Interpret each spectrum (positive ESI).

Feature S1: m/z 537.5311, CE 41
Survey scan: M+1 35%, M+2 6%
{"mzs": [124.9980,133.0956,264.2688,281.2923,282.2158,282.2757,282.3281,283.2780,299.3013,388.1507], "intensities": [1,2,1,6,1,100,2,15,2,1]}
[M+H]+ of C34H68N2O2; a weak lead is N-[2-(hexadecanoylamino)ethyl]hexadecanamide, CCCCCCCCCCCCCCCC(=O)NCCNC(=O)CCCCCCCCCCCCCCC or something close to it. Likely class: Fatty Acyls. It comes off at 650 s.
Candidates for C34H68N2O2 [M+H]+, with the chance of each: N-[2-(hexadecanoylamino)ethyl]hexadecanamide, CCCCCCCCCCCCCCCC(=O)NCCNC(=O)CCCCCCCCCCCCCCC: 0.67; not listed: 0.33
Peaks: 281.2923 C18H37N2+; 282.2757 C18H36NO+

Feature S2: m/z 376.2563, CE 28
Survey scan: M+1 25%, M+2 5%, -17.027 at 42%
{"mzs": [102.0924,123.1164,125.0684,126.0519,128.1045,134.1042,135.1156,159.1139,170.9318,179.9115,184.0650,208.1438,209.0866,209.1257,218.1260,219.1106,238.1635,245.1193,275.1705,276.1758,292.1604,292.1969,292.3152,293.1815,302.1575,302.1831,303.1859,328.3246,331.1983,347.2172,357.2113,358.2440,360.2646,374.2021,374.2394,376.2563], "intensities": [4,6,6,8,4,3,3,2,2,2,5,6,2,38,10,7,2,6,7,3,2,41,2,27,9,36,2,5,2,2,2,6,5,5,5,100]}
Ion C21H34N3O3+, likely [M+H]+ of C21H33N3O3; structure open. Likely class: Benzene and substituted derivatives. It comes off at 648 s.
Candidates for C21H33N3O3 [M+H]+, with the chance of each: CC(C)(C)C(=O)Nc1cc(NC(=O)C(C)(C)C)cc(NC(=O)C(C)(C)C)c1: 0.61; not listed: 0.39
Peaks: 135.1156 C10H15+; 208.1438 C13H20O2+•; 209.1257 C11H17N2O2+; 218.1260 C12H16N3O+; 219.1106 C12H15N2O2+; 275.1705 C16H23N2O2+; 292.1604 C15H22N3O3+ loss of C6H12; 292.1969 C16H26N3O2+ loss of C5H8O; 293.1815 C16H25N2O3+ loss of C5H9N; 302.1575 C17H22N2O3+•; 302.1831 C17H24N3O2+ loss of C4H10O; 331.1983 C19H27N2O3+ loss of C2H7N; 358.2440 C21H32N3O2+ loss of H2O; 376.2563 precursor

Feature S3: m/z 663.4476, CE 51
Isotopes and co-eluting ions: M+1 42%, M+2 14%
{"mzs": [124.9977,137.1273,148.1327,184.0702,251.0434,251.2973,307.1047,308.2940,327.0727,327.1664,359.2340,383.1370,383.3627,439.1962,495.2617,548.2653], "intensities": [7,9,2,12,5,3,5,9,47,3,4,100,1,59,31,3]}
Likely Tris(2,4-di-tert-butylphenyl)phosphate, CC(C)(C)c1ccc(OP(=O)(Oc2ccc(C(C)(C)C)cc2C(C)(C)C)Oc2ccc(C(C)(C)C)cc2C(C)(C)C)c(C(C)(C)C)c1 or a close isomer (C42H63O4P, [M+H]+). Likely class: Organic phosphoric acids and derivatives. It comes off at 661 s.
Candidates for C42H63O4P [M+H]+, with the chance of each: Tris(2,4-di-tert-butylphenyl)phosphate, CC(C)(C)c1ccc(OP(=O)(Oc2ccc(C(C)(C)C)cc2C(C)(C)C)Oc2ccc(C(C)(C)C)cc2C(C)(C)C)c(C(C)(C)C)c1: 0.40; tris(3,5-ditert-butylphenyl) phosphate, CC(C)(C)c1cc(OP(=O)(Oc2cc(C(C)(C)C)cc(C(C)(C)C)c2)Oc2cc(C(C)(C)C)cc(C(C)(C)C)c2)cc(C(C)(C)C)c1: 0.03; not listed: 0.57
Peaks: 124.9977 C2H6O4P+; 251.0434 C12H12O4P+; 307.1047 C16H20O4P+; 327.0727 C18H16O4P+; 359.2340 C26H31O+; 383.1370 C22H24O4P+; 439.1962 C26H32O4P+; 495.2617 C30H40O4P+

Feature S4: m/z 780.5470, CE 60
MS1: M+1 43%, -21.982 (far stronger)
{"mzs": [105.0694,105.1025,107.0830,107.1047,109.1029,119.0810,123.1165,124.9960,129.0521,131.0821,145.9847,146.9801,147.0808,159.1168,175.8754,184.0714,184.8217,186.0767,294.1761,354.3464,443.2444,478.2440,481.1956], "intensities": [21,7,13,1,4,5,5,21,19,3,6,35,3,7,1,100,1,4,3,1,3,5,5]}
Lipid PC 36:5 (C44H78NO8P, [M+H]+); chains and positions are not fixed. This scan alone may not settle the call. It comes off at 674 s.
Peaks: 105.0694 C8H9+; 184.0714 C5H15NO4P+

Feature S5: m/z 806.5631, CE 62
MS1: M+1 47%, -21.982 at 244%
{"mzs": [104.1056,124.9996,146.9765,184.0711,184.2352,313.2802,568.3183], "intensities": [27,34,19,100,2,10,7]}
Ion C46H81NO8P+, likely [M+H]+ of C46H80NO8P; structure open. Likely class: Glycerophospholipids. This scan alone may not settle the call. It comes off at 673 s.
Peaks: 104.1056 C5H14NO+; 184.0711 C5H15NO4P+

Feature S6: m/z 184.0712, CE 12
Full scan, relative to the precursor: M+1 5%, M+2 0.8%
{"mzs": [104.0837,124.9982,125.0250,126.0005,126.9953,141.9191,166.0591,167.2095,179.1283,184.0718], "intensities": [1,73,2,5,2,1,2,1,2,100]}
Composition C5H15NO4P+; not identified further. This scan alone may not settle the call. It comes off at 653 s.
Peaks: 124.9982 C2H6O4P+ loss of C3H9N; 184.0718 precursor

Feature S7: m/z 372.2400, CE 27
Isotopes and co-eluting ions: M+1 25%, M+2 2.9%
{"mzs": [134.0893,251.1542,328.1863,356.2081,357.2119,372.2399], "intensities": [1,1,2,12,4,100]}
Tentatively Gentian violet cation, CN(C)c1ccc(C(=C2C=CC(=[N+](C)C)C=C2)c2ccc(N(C)C)cc2)cc1 (C25H30N3, [M]+). This scan alone may not settle the call. It comes off at 673 s.
Candidates, with the chance of each: Gentian violet cation, CN(C)c1ccc(C(=C2C=CC(=[N+](C)C)C=C2)c2ccc(N(C)C)cc2)cc1 as [M]+: 0.64; methylrosaniline, CN(C)c1ccc(C(O)(c2ccc(N(C)C)cc2)c2ccc(N(C)C)cc2)cc1 as [M+H-H2O]+: 0.03; not listed: 0.33
Peaks: 356.2081 C24H26N3+ loss of CH4; 372.2399 precursor

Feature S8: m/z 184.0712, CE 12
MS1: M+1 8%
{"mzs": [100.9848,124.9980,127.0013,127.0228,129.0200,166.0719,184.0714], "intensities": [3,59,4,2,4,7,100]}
Best ion formula, uncertain: C5H15NO4P+. Possibly formed in the source. It comes off at 665 s.
Peaks: 124.9980 C2H6O4P+ loss of C3H9N; 184.0714 precursor

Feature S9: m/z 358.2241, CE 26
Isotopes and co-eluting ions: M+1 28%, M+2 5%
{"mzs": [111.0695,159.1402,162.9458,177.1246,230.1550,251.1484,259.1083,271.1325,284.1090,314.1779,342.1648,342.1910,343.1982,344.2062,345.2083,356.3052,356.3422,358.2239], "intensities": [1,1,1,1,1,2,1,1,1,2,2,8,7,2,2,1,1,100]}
[M]+ of C24H28N3, probably CNc1ccc(C(=C2C=CC(=[N+](C)C)C=C2)c2ccc(N(C)C)cc2)cc1. It comes off at 645 s.
Candidates for C24H28N3 [M]+, with the chance of each: CNc1ccc(C(=C2C=CC(=[N+](C)C)C=C2)c2ccc(N(C)C)cc2)cc1: 0.70; not listed: 0.30
Peaks: 177.1246 C10H15N3+•; 259.1083 C17H13N3+•; 342.1910 C23H24N3+ loss of CH4; 343.1982 C23H25N3+•; 344.2062 C23H26N3+ loss of CH2; 358.2239 precursor

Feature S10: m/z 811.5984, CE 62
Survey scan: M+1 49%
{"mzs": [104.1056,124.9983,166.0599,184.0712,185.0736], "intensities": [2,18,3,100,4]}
Probably PC 38:4, C46H84NO8P, as [M+H]+. What was isolated is the M+1 isotope of that ion. It comes off at 677 s.

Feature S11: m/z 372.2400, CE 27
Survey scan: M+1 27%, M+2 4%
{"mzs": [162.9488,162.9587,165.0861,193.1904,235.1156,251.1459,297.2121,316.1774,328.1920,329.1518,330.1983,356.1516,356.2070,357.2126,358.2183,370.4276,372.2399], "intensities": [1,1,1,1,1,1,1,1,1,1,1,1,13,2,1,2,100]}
No formula scored well. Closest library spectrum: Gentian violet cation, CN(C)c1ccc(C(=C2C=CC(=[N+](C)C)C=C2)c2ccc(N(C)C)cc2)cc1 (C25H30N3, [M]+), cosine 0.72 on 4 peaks; too weak to name it. It comes off at 651 s.

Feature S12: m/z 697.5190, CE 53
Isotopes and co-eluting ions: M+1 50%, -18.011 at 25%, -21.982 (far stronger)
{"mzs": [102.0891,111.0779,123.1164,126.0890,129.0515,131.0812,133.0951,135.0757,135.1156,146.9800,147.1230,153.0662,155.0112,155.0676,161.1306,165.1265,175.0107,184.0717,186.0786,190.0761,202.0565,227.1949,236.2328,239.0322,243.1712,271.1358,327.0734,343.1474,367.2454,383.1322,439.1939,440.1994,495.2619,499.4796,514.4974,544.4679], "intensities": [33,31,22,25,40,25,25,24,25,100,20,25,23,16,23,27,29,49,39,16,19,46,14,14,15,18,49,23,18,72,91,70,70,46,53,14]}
Probably SM 32:1;O2, C37H75N2O6P, as [M+Na]+. Another ion of the same compound would help confirm this. It comes off at 648 s.
Peaks: 123.1164 C9H15+; 126.0890 C7H12NO+; 129.0515 C4H10NaO3+; 133.0951 C5H13N2O2+; 135.1156 C10H15+; 146.9800 C2H5NaO4P+; 155.0676 C8H11O3+; 161.1306 C12H17+; 165.1265 C11H17O+; 236.2328 C14H31NNa+; 243.1712 C17H23O+

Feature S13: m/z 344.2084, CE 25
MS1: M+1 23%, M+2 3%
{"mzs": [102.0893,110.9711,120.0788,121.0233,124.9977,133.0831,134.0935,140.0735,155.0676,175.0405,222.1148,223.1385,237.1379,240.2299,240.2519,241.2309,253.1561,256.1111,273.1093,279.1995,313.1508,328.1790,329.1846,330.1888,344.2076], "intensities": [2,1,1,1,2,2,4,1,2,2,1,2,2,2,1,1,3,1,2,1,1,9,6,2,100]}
Best ion formula, uncertain: C23H26N3+. It comes off at 658 s.

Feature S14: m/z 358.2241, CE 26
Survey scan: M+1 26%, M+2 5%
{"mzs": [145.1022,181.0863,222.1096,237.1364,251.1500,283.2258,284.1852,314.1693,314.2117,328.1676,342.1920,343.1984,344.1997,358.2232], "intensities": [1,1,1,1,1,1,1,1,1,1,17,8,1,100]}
[M]+ of C24H28N3; a weak lead is CNc1ccc(C(=C2C=CC(=[N+](C)C)C=C2)c2ccc(N(C)C)cc2)cc1 or something close to it. Likely class: Benzene and substituted derivatives. It comes off at 654 s.
Candidates for C24H28N3 [M]+, with the chance of each: CNc1ccc(C(=C2C=CC(=[N+](C)C)C=C2)c2ccc(N(C)C)cc2)cc1: 0.37; not listed: 0.63
Peaks: 251.1500 C17H19N2+; 342.1920 C23H24N3+ loss of CH4; 343.1984 C23H25N3+•; 358.2232 precursor

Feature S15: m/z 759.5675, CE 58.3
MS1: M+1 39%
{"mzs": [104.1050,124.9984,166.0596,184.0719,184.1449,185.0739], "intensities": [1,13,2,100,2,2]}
Tentatively the lipid PC 34:2 (C42H80NO8P, [M+H]+). What was isolated is the M+1 isotope of that ion. It comes off at 664 s.

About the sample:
Organism or sample type: Homo sapiens
MS platform: Agilent 6550 QTOF
Method: RPLC positive mode
Material: follicular fluid
Run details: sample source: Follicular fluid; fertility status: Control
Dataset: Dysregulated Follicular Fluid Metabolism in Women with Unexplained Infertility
